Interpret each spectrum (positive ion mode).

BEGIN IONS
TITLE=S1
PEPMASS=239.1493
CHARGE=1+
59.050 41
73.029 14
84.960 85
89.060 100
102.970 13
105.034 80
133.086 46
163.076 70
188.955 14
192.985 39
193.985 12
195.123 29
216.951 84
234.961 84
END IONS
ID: Best ion formula, uncertain: C10H23O6+. May be an in-source fragment. Some main peaks are unassigned, so the spectrum may be mixed. Retention time: 14 s.

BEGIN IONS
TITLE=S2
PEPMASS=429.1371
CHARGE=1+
76.963 1
136.062 3
140.069 5
159.028 2 C6H7O5+
185.042 3 C6H10NaO5+
205.048 11 C9H10NaO4+
212.071 1
267.084 17 C11H16NaO6+ loss of C6H10O5
273.344 2
429.137 100 C17H26NaO11+ (precursor)
END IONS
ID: Tentatively COc1cc(C(O)C(O)CO)cc(OC)c1OC1OC(CO)C(O)C(O)C1O or a related isomer (C17H26O11, [M+Na]+). Class: Organooxygen compounds. Retention time: 22 s.
Chance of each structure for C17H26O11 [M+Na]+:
  COc1cc(C(O)C(O)CO)cc(OC)c1OC1OC(CO)C(O)C(O)C1O, p=67%
  COc1cc(C(O)C(O)COC2OC(CO)C(O)C(O)C2O)cc(OC)c1O, p=3%
  something else, p=30%

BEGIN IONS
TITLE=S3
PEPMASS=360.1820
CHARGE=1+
69.034 10 C4H5O+
85.029 100 C4H5O2+
90.977 25
97.028 25 C5H5O2+
127.039 62 C6H7O3+
145.050 76 C6H9O4+
163.060 15 C6H11O5+ loss of C14H15N
172.967 7
190.978 7
202.978 18
230.006 7
231.002 10
240.954 16
243.002 9
END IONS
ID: Tentatively Di(propylene glycol) dibenzoate, CC(COCC(C)OC(=O)c1ccccc1)OC(=O)c1ccccc1 or a related isomer (C20H22O5, [M+NH4]+). Class: Benzene and substituted derivatives. This scan alone may not settle the call. Retention time: 15 s.
Chance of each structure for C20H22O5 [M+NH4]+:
  Di(propylene glycol) dibenzoate, CC(COCC(C)OC(=O)c1ccccc1)OC(=O)c1ccccc1, p=29%
  2-(2-benzoyloxypropoxy)propyl benzoate, CC(COC(=O)c1ccccc1)OCC(C)OC(=O)c1ccccc1, p=15%
  2-(1-benzoyloxypropan-2-yloxy)propyl benzoate, CC(COC(=O)c1ccccc1)OC(C)COC(=O)c1ccccc1, p=8%
  3-(3-benzoyloxypropoxy)propyl benzoate, O=C(OCCCOCCCOC(=O)c1ccccc1)c1ccccc1, p=4%
  something else, p=44%

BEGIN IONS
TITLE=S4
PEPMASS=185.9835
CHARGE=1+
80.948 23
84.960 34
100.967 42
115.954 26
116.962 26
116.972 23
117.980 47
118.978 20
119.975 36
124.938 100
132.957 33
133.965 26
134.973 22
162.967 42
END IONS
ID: Likely inorganic or metal-containing ion. This scan alone may not settle the call. Retention time: 15 s.

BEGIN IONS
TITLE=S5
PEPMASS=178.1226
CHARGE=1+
56.965 5
58.066 19 C3H8N+ loss of C8H8O
73.029 7
91.054 10 C7H7+ loss of C4H9NO
105.034 6 C7H5O+ loss of C4H11N
118.086 24
119.049 44 C8H7O+ loss of C3H9N
131.002 6
131.019 4
149.012 17
160.097 5
161.030 5
167.023 4
178.123 100 C11H16NO+ (precursor)
END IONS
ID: Tentatively trimethyl(phenacyl)azanium, C[N+](C)(C)CC(=O)c1ccccc1 (C11H16NO, [M]+). Retention time: 17 s.
Chance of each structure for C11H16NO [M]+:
  trimethyl(phenacyl)azanium, C[N+](C)(C)CC(=O)c1ccccc1, p=69%
  something else, p=31%

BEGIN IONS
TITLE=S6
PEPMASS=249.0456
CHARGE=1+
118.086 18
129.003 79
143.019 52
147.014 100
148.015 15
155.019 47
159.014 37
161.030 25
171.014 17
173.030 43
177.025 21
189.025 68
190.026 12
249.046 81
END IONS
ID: Mass differences fit C2H4O2 to 189.025. Tentative formulas, best first: C12H7F2N2O2+, score 0.59. The first would be C12H6F2N2O2 as [M+H]+. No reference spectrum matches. Retention time: 16 s.

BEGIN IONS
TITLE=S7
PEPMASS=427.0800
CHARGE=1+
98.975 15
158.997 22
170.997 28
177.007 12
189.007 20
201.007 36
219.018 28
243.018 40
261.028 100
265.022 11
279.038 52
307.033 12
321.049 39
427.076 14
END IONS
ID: Tentative formulas, best first: C17H19N2O9S+, score 0.44. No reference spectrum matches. Retention time: 19 s.

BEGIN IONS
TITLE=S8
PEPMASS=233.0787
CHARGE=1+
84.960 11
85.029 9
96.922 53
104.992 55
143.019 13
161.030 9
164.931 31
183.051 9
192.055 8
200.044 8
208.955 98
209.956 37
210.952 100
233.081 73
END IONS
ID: Best ion formula, uncertain: C11H14NaO4+. This scan alone may not settle the call. Some main peaks are unassigned, so the spectrum may be mixed. Retention time: 15 s.

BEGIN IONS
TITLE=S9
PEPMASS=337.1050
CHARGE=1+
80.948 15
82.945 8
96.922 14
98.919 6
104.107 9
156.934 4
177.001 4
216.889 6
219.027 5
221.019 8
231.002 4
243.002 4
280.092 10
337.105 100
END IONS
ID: Best ion formula, uncertain: C18H18NaO5+. This ion alone may not settle the call. Retention time: 16 s.

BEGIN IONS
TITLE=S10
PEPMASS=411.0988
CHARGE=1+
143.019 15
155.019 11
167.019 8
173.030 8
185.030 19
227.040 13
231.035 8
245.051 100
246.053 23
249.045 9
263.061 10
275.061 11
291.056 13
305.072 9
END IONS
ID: Tentative formulas, best first: C12H19N4O12+, score 0.19. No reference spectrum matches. Retention time: 17 s.

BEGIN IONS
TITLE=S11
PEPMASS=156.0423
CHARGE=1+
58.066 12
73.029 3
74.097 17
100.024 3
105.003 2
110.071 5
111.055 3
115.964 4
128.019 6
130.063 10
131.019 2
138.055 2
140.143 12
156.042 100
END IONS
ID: Mass differences fit H3PO4 to 58.066. Small ions: 73.029 C3H5O2+, 58.066 C3H8N+. No confident formula. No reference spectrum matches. Retention time: 15 s.

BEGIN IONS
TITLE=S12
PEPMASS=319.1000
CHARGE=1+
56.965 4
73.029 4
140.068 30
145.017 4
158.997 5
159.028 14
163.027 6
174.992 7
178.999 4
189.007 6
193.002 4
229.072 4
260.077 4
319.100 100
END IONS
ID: Best ion formula, uncertain: C11H20NaO9+. This scan alone may not settle the call. Retention time: 21 s.

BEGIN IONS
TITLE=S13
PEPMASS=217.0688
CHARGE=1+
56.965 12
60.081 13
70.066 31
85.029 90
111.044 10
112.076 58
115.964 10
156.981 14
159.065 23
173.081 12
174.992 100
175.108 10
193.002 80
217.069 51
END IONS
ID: Small ions: 70.066 C4H8N+. Commonly read as 70.066 (proline immonium), though other structures fit. No confident formula. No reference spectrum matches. Retention time: 23 s.

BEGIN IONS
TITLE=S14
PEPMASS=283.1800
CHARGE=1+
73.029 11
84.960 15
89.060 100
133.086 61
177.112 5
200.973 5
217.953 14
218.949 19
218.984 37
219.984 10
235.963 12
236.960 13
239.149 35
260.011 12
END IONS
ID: Small ions: 89.060 C4H9O2+, 73.029 C3H5O2+. Commonly read as 89.060 (polyethylene glycol unit), though other structures fit. No confident formula. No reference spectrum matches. Retention time: 14 s.

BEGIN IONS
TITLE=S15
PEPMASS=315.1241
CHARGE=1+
105.034 17 C7H5O+ benzoyl
149.060 100 C9H9O2+ (piece *CCOC(=O)c1ccccc1)
150.063 10
174.992 2
193.003 2
END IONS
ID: Likely Diethylene glycol dibenzoate, O=C(OCCOCCOC(=O)c1ccccc1)c1ccccc1 (C18H18O5, [M+H]+). Retention time: 24 s.
Chance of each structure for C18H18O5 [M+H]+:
  Diethylene glycol dibenzoate, O=C(OCCOCCOC(=O)c1ccccc1)c1ccccc1, p=84%
  something else, p=16%

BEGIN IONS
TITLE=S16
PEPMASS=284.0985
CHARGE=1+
73.029 4 C3H5O2+
85.029 3
89.060 21 C4H9O2+ loss of C6H5N5O3
133.086 10
152.057 100 C5H6N5O+ loss of C5H8O4
153.041 9 C5H5N4O2+ loss of C5H9NO3
153.062 5
239.149 7
END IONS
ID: Tentatively Guanosine, Nc1nc2c(ncn2C2OC(CO)C(O)C2O)c(=O)[nH]1 or a related isomer (C10H13N5O5, [M+H]+). Retention time: 24 s.
Chance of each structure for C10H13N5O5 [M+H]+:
  Guanosine, Nc1nc2c(ncn2C2OC(CO)C(O)C2O)c(=O)[nH]1, p=8%
  O=c1[nH]c(NC2OCC(O)C(O)C2O)nc2nc[nH]c12, p=6%
  Nc1nc2nc[nH]c2c(=O)n1C1OCC(O)C(O)C1O, p=5%
  something else, p=81%

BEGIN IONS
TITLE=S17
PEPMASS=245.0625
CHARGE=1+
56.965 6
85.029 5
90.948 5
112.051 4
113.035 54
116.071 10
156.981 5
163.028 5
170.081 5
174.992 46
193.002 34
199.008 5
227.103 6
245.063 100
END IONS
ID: Best ion formula, uncertain: C8H14NaO7+. This scan alone may not settle the call. Some main peaks are unassigned, so the spectrum may be mixed. Retention time: 22 s.

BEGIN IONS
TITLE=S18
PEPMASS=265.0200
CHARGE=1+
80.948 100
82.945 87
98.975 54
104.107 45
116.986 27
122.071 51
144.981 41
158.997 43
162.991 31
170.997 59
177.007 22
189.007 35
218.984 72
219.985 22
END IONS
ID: No confident formula. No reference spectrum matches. Retention time: 15 s.

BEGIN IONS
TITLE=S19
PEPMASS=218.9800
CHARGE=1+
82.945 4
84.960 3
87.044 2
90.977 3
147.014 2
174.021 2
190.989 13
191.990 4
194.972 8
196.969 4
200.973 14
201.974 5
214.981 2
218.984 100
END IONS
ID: Likely inorganic or metal-containing ion. This scan alone may not settle the call. Retention time: 14 s.

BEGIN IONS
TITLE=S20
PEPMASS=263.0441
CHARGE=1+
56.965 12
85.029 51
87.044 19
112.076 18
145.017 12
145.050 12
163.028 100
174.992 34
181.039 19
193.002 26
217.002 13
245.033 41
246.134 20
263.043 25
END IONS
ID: Mass differences fit H2O to 245.033, C2H6O to 217.002. Small ions: 87.044 C4H7O2+, 85.029 C4H5O2+. Tentative formulas, best first: C7H11N4O5S+, score 0.46. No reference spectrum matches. Retention time: 23 s.

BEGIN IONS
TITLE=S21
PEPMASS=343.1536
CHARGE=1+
87.044 6 C4H7O2+
89.060 16
90.977 4
105.034 67 C7H5O+
133.086 13
163.075 100 C10H11O2+ loss of C10H12O3
164.079 10
258.963 2
292.913 2
327.201 3
END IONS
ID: Tentatively Di(propylene glycol) dibenzoate, CC(COCC(C)OC(=O)c1ccccc1)OC(=O)c1ccccc1 (C20H22O5, [M+H]+). Class: Benzene and substituted derivatives. Retention time: 14 s.
Chance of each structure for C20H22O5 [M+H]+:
  Di(propylene glycol) dibenzoate, CC(COCC(C)OC(=O)c1ccccc1)OC(=O)c1ccccc1, p=59%
  2-(2-benzoyloxypropoxy)propyl benzoate, CC(COC(=O)c1ccccc1)OCC(C)OC(=O)c1ccccc1, p=11%
  3-(3-benzoyloxypropoxy)propyl benzoate, O=C(OCCCOCCCOC(=O)c1ccccc1)c1ccccc1, p=10%
  2-(1-benzoyloxypropan-2-yloxy)propyl benzoate, CC(COC(=O)c1ccccc1)OC(C)COC(=O)c1ccccc1, p=9%
  something else, p=11%

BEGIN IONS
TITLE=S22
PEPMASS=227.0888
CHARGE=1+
84.960 8
87.044 13 C4H7O2+ loss of C5H9NaO3
114.066 22
121.064 9 C8H9O+ loss of CH7NaO4
137.060 8 C8H9O2+ loss of CH7NaO3
149.060 23 C9H9O2+ loss of H7NaO3
165.007 9
167.070 97 C9H11O3+ loss of H5NaO2
177.055 31
182.093 12
184.061 23
199.008 13
209.079 11 C9H14NaO4+ loss of H2O
227.089 100 C9H16NaO5+ (precursor)
END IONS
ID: Best ion formula, uncertain: C9H16NaO5+. This ion alone may not settle the call. Retention time: 23 s.

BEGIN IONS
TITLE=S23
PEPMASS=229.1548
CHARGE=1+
60.081 3 C3H10N+ loss of C8H11NO3
70.065 6 C4H8N+ loss of C7H13NO3
86.060 2 C4H8NO+ loss of C7H13NO2
98.060 2 C5H8NO+ loss of C6H13NO2
100.076 9 C5H10NO+ loss of C6H11NO2
114.066 2
142.086 12 C7H12NO2+ loss of C4H9NO
161.013 1
170.081 1 C8H12NO3+ loss of C3H9N
174.992 2
175.977 2
179.023 1
194.082 2
229.155 100 C11H21N2O3+ (precursor)
END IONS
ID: Ion C11H21N2O3+, likely [M+H]+ of C11H20N2O3; structure open. Retention time: 23 s.

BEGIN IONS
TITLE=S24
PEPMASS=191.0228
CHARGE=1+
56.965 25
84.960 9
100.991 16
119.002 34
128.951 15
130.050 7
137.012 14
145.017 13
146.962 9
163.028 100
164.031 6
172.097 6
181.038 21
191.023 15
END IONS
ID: Probably not a sample metabolite as such: calcium adduct ion, CaC5H11O5+. Retention time: 21 s.

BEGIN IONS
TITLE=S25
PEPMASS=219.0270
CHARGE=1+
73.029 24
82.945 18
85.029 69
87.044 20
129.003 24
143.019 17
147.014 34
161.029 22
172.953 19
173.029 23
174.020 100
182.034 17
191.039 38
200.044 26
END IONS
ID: Best ion formula, uncertain: C6H12KO6+. This scan alone may not settle the call. Some main peaks are unassigned, so the spectrum may be mixed. Retention time: 17 s.

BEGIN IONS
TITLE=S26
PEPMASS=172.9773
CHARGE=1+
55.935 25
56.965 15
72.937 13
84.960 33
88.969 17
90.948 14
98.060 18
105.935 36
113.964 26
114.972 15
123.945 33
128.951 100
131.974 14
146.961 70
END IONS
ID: Likely inorganic or metal-containing ion. Retention time: 22 s.

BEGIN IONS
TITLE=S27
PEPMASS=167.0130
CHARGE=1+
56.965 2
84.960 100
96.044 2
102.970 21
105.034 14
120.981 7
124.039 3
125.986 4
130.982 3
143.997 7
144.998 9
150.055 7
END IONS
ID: Probably not a sample metabolite as such: calcium adduct ion, CaC5H7N2O2+. Retention time: 20 s.

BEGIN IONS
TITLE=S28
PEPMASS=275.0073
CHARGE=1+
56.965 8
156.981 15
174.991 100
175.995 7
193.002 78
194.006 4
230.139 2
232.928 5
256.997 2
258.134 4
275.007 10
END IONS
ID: Likely metal adduct ion. Retention time: 23 s.

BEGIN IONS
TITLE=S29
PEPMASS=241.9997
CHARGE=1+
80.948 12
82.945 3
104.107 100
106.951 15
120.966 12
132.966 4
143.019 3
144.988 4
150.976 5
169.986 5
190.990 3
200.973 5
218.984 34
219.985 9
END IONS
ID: Likely inorganic or metal-containing ion. Retention time: 16 s.

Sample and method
Source: Homo sapiens
Mass spectrometer: Q Exactive
Method: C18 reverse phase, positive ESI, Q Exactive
Time: day 6
Material: oral cavity swab
Extract: ethanol-water (9:1)
